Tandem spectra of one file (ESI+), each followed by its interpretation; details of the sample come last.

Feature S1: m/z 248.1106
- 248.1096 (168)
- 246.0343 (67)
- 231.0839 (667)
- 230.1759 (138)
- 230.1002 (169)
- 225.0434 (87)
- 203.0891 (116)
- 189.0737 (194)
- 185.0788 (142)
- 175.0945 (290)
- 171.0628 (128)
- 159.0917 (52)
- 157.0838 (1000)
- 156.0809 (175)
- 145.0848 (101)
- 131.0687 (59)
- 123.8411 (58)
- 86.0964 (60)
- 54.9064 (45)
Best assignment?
Best ion formula, uncertain: C13H15N2O3+. What was isolated is the M+1 isotope of that ion. Observed at 8.8 min.

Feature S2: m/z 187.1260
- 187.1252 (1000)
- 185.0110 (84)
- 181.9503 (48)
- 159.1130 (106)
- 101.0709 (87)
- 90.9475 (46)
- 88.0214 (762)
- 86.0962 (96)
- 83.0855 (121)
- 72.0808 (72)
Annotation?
Tentatively 3-cyclohexyl-1,1-dimethylthiourea, CN(C)C(=S)NC1CCCCC1 or a related isomer (C9H18N2S, [M+H]+). Observed at 8.8 min.
Peaks:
  72.0808 C4H10N+
  83.0855 C6H11+
  86.0962 C5H12N+
  88.0214 C3H6NS+ loss of C6H13N
  187.1252 C9H19N2S+ precursor
Candidates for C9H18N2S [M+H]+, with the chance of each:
  3-cyclohexyl-1,1-dimethylthiourea, CN(C)C(=S)NC1CCCCC1, p=37%
  something else, p=63%

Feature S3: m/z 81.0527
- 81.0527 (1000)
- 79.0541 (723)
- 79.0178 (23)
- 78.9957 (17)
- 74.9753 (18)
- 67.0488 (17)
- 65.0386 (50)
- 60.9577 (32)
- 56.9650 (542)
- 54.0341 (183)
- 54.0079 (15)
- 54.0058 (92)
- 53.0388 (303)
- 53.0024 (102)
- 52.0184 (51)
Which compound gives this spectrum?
No confident formula. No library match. Observed at 8.8 min.

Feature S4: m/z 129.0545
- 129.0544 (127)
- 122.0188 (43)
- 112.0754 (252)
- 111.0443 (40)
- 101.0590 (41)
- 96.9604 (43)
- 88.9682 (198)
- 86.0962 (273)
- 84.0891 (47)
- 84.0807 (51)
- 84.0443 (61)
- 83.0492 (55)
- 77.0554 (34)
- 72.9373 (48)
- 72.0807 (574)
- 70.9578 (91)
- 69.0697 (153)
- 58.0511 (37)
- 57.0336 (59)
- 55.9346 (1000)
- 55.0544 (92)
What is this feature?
By mass alone: 84.0443 C4H6NO+, 83.0492 C5H7O+, 69.0697 C5H9+, 57.0336 C3H5O+, 55.0544 C4H7+. No confident formula. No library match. Observed at 8.8 min.

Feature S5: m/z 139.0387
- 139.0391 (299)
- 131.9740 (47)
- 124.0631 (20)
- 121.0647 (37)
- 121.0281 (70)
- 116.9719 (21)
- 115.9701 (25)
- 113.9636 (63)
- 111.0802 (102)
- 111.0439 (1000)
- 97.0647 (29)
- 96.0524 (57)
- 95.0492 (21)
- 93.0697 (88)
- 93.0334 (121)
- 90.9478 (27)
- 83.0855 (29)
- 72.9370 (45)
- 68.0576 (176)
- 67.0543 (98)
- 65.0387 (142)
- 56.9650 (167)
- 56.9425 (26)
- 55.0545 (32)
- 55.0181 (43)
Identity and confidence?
Ion C7H7O3+, likely [M+H]+ of C7H6O3; structure open. Observed at 8.8 min.
Peaks:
  55.0181 C3H3O+ loss of C4H4O2
  65.0387 C5H5+ loss of C2H2O3
  67.0543 C5H7+ loss of C2O3
  93.0334 C6H5O+ loss of CH2O2
  111.0439 C6H7O2+ loss of CO
  121.0281 C7H5O2+ loss of H2O
  139.0391 C7H7O3+ precursor
Candidates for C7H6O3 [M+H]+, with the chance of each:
  3,4-Dihydroxybenzaldehyde, O=Cc1ccc(O)c(O)c1, p=28%
  2,5-Dihydroxybenzaldehyde, O=Cc1cc(O)ccc1O, p=11%
  2,3-Dihydroxybenzaldehyde, O=Cc1cccc(O)c1O, p=10%
  3,5-Dihydroxybenzaldehyde, O=Cc1cc(O)cc(O)c1, p=4%
  something else, p=47%

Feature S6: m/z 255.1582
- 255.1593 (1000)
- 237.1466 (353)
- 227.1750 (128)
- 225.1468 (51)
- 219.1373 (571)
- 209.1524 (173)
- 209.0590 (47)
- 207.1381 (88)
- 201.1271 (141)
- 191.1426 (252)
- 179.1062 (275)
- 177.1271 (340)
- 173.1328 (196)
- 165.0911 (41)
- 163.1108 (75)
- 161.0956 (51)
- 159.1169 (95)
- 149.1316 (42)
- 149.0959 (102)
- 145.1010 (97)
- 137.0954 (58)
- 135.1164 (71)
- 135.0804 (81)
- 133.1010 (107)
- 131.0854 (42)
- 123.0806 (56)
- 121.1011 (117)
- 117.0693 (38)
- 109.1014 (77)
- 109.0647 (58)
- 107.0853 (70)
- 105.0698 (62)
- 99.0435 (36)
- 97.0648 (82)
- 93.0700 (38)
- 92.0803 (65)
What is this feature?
Ion C14H23O4+, likely [M+H]+ of C14H22O4; structure open. Observed at 8.9 min.
Peaks:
  93.0700 C7H9+
  97.0648 C6H9O+
  99.0435 C5H7O2+
  105.0698 C8H9+
  107.0853 C8H11+
  109.0647 C7H9O+
  109.1014 C8H13+
  117.0693 C9H9+
  121.1011 C9H13+
  123.0806 C8H11O+
  131.0854 C10H11+
  133.1010 C10H13+
  135.0804 C9H11O+
  135.1164 C10H15+
  137.0954 C9H13O+
  145.1010 C11H13+
  149.0959 C10H13O+
  149.1316 C11H17+
  159.1169 C12H15+ loss of C2H8O4
  161.0956 C11H13O+ loss of C3H10O3
  163.1108 C11H15O+ loss of C3H8O3
  165.0911 C10H13O2+ loss of C4H10O2
  173.1328 C13H17+ loss of CH6O4
  177.1271 C12H17O+ loss of C2H6O3
  179.1062 C11H15O2+ loss of C3H8O2
  191.1426 C13H19O+ loss of CH2O2 + H2O
  201.1271 C14H17O+ loss of 3 H2O
  207.1381 C13H19O2+ loss of CH4O2
  209.1524 C13H21O2+ loss of CH2O2
  219.1373 C14H19O2+ loss of 2 H2O
  255.1593 C14H23O4+ precursor

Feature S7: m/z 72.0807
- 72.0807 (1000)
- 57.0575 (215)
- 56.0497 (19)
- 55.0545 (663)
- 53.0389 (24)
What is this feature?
The ion is C4H10N+. Observed at 8.8 min.
Peaks:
  55.0545 C4H7+ loss of NH3
  72.0807 C4H10N+ precursor

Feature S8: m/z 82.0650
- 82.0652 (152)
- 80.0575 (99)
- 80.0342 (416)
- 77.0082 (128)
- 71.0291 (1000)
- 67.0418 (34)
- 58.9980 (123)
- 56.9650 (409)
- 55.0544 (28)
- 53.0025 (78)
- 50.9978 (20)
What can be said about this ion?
The ion is C5H8N+. This ion alone may not settle the call. Some main peaks are unassigned, so the spectrum may be mixed. Observed at 8.9 min.

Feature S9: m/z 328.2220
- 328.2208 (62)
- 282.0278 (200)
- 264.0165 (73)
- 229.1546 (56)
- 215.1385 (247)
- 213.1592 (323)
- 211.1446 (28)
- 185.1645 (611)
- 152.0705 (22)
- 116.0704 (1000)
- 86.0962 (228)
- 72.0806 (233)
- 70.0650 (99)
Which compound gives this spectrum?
Tentatively Leu-Val-Pro, CC(C)CC(N)C(=O)NC(C(=O)N1CCCC1C(=O)O)C(C)C or a related isomer (C16H29N3O4, [M+H]+). Observed at 8.9 min.
Peaks:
  70.0650 C4H8N+
  72.0806 C4H10N+
  86.0962 C5H12N+
  116.0704 C5H10NO2+
  185.1645 C10H21N2O+
  213.1592 C11H21N2O2+
  215.1385 C10H19N2O3+
  229.1546 C11H21N2O3+ loss of C5H9NO
  328.2208 C16H30N3O4+ precursor
Candidates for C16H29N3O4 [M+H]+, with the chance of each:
  Ile-Val-Pro, CCC(C)C(N)C(=O)NC(C(=O)N1CCCC1C(=O)O)C(C)C, p=10%
  Val-Ile-Pro, CCC(C)C(NC(=O)C(N)C(C)C)C(=O)N1CCCC1C(=O)O, p=8%
  Leu-Val-Pro, CC(C)CC(N)C(=O)NC(C(=O)N1CCCC1C(=O)O)C(C)C, p=6%
  Val-Leu-Pro, CC(C)CC(NC(=O)C(N)C(C)C)C(=O)N1CCCC1C(=O)O, p=4%
  something else, p=72%

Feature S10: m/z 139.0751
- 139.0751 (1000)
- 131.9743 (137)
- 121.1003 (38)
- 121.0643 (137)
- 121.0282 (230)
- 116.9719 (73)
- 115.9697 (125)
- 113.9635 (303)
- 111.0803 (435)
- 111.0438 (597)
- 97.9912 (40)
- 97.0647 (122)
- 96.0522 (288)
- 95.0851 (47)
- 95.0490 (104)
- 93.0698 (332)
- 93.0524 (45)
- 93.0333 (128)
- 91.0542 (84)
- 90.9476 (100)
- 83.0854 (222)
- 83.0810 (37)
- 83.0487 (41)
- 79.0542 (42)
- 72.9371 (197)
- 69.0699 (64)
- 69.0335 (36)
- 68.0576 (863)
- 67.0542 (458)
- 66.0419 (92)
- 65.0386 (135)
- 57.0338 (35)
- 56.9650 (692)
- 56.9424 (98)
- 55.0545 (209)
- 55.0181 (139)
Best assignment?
The ion is C8H11O2+. Observed at 8.8 min.

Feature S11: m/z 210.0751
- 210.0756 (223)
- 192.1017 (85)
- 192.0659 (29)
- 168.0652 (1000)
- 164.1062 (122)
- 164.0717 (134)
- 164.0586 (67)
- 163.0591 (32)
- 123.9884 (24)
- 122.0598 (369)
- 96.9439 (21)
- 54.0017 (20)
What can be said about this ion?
Ion C10H12NO4+, likely [M+H]+ of C10H11NO4; structure open. Observed at 8.8 min.
Peaks:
  122.0598 C7H8NO+ loss of C3H4O3
  168.0652 C8H10NO3+ loss of C2H2O
  210.0756 C10H12NO4+ precursor

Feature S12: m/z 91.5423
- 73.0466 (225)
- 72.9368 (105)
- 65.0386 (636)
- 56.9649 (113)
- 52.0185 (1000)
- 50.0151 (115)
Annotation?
No confident formula. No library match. Observed at 8.8 min.

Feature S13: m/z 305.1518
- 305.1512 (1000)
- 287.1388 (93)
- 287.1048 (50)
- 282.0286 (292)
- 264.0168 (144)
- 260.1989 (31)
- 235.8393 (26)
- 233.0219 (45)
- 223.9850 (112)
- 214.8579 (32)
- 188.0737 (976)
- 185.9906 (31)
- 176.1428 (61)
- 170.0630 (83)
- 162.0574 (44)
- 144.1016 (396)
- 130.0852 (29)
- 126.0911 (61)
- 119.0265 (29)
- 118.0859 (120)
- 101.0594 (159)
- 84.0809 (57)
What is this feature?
Ion C13H25N2O4S+, likely [M+H]+ of C13H24N2O4S; structure open. A better scan would help confirm this. Observed at 8.9 min.
Peaks:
  84.0809 C5H10N+
  101.0594 C5H9O2+
  118.0859 C5H12NO2+
  126.0911 C7H12NO+
  144.1016 C7H14NO2+
  162.0574 C6H12NO2S+
  170.0630 C8H12NOS+
  176.1428 C12H18N+
  188.0737 C8H14NO2S+
  305.1512 C13H25N2O4S+ precursor

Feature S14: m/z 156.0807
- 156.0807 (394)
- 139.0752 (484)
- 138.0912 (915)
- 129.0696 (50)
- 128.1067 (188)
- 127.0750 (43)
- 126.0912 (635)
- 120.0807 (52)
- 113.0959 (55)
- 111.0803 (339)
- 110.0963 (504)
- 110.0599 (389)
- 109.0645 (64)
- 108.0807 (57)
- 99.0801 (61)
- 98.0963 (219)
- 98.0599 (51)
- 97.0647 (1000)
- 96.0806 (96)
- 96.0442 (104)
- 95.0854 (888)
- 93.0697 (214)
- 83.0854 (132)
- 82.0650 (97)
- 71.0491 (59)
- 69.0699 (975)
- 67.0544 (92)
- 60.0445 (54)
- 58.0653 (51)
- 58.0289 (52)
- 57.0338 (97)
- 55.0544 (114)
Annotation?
By mass alone: 129.0696 C10H9+. No confident formula. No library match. Observed at 8.8 min.

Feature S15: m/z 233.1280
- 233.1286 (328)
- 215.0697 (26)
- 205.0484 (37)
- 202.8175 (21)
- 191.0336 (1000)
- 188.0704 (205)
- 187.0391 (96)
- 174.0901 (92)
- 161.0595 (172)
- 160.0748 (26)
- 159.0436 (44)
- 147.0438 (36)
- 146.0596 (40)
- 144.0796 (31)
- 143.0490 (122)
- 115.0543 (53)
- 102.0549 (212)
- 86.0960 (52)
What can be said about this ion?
The ion is C13H17N2O2+. A better scan would help confirm this. Observed at 8.8 min.

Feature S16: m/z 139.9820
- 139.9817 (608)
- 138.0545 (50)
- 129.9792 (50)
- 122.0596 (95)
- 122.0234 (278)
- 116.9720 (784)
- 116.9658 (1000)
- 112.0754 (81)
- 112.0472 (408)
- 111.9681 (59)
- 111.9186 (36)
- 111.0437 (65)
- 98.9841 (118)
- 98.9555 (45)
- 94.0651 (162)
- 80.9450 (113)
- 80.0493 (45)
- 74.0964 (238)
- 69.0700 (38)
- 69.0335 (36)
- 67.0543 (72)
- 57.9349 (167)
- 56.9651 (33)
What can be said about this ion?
Likely inorganic or metal-containing ion. Observed at 8.8 min.

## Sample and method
Sample origin: Homo sapiens
Treatment: omnivore diet
Extract: lyophilized
Method: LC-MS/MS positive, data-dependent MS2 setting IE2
Material: stool
Project: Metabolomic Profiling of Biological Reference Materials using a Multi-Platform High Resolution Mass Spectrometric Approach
